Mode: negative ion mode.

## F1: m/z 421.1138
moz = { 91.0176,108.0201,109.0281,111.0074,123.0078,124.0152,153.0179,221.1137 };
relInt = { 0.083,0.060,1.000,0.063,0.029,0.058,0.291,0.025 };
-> Composition C20H21O10-; not identified further.

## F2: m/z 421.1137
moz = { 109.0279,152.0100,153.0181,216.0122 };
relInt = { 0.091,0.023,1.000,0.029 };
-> C20H21O10-; most likely C20H22O10 as [M-H]-. No structure assigned.

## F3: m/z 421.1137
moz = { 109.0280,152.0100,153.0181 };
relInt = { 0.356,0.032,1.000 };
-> C20H21O10-; most likely C20H22O10 as [M-H]-. No structure assigned.

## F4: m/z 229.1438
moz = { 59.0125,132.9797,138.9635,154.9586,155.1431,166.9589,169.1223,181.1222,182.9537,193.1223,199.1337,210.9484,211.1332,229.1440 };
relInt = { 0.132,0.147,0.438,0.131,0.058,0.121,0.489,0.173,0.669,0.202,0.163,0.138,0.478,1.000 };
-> Composition C12H21O4-; not identified further.

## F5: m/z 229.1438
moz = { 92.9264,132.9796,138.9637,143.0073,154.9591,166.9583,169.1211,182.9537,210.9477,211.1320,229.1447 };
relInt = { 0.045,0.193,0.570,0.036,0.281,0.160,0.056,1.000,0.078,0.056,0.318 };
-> Composition C12H21O4-; not identified further. This scan alone may not settle the call. Some main peaks are unassigned, so the spectrum may be mixed.

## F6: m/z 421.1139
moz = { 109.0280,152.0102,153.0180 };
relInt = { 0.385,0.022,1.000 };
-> C20H21O10-; most likely C20H22O10 as [M-H]-. No structure assigned.

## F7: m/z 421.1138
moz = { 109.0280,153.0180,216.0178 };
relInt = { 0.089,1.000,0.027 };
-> C20H21O10-; most likely C20H22O10 as [M-H]-. No structure assigned.

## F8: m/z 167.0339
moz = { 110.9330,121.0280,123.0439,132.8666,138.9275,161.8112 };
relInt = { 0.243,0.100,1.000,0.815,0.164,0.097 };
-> Likely inorganic or metal-containing ion. Confidence 0.80.

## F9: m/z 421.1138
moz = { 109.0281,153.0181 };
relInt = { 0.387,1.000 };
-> C20H21O10-; most likely C20H22O10 as [M-H]-. No structure assigned.

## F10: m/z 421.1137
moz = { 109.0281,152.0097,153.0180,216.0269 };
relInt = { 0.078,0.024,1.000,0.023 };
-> C20H21O10-; most likely C20H22O10 as [M-H]-. No structure assigned.

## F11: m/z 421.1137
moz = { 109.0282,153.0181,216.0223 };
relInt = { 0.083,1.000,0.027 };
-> Composition C20H21O10-; not identified further. This scan alone may not settle the call.

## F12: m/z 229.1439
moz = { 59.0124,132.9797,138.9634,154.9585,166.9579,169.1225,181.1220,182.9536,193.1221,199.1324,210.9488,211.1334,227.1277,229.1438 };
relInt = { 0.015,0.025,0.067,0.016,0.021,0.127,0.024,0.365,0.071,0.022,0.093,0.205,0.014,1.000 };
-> Composition C12H21O4-; not identified further.

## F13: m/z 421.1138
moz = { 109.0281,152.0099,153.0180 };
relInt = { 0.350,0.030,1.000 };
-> C20H21O10-; most likely C20H22O10 as [M-H]-. No structure assigned.

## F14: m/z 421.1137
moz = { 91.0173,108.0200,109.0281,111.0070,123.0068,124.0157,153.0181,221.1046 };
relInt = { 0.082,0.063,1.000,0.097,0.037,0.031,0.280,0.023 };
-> Composition C20H21O10-; not identified further.

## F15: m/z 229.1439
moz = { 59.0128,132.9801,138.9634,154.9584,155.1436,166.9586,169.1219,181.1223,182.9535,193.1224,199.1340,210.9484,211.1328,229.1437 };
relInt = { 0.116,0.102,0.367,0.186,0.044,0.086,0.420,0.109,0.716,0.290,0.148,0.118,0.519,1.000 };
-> Composition C12H21O4-; not identified further.

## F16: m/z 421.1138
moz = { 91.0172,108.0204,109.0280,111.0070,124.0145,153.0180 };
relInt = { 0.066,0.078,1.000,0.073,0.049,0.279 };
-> Composition C20H21O10-; not identified further.

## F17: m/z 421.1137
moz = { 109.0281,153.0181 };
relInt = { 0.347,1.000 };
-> C20H21O10-; most likely C20H22O10 as [M-H]-. No structure assigned.

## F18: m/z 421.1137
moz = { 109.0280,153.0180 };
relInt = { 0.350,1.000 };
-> C20H21O10-; most likely C20H22O10 as [M-H]-. No structure assigned.

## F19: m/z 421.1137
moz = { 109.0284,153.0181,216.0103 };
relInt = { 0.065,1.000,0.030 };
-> C20H21O10-; most likely C20H22O10 as [M-H]-. No structure assigned.

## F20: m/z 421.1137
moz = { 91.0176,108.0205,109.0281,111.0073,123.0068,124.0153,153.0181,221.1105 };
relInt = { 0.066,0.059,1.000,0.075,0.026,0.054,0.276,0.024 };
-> Composition C20H21O10-; not identified further.

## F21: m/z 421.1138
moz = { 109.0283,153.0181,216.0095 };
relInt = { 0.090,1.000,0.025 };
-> C20H21O10-; most likely C20H22O10 as [M-H]-. No structure assigned.

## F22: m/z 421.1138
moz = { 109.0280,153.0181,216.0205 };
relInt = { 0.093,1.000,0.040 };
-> Composition C20H21O10-; not identified further. This scan alone may not settle the call.

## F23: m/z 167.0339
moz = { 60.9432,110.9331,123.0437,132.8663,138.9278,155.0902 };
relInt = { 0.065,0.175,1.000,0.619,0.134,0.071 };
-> Likely inorganic or metal-containing ion. Confidence 0.80.

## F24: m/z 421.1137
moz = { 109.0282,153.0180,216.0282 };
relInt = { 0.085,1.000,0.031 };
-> C20H21O10-; most likely C20H22O10 as [M-H]-. No structure assigned.

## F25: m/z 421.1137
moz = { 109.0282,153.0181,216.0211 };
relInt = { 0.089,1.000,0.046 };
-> C20H21O10-; most likely C20H22O10 as [M-H]-. No structure assigned.

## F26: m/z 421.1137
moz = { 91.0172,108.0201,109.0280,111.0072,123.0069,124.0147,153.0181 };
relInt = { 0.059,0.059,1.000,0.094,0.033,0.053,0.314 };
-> Composition C20H21O10-; not identified further.

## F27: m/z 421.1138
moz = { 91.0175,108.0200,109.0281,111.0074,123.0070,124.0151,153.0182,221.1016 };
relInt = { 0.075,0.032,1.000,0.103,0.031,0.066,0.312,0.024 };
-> Composition C20H21O10-; not identified further.

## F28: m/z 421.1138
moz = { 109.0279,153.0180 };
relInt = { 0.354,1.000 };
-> C20H21O10-; most likely C20H22O10 as [M-H]-. No structure assigned.

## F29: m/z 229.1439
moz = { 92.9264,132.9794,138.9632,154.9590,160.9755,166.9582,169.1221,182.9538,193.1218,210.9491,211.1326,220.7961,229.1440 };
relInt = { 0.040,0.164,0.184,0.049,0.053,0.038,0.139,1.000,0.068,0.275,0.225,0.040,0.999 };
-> Composition C12H21O4-; not identified further. This scan alone may not settle the call. Some main peaks are unassigned, so the spectrum may be mixed.
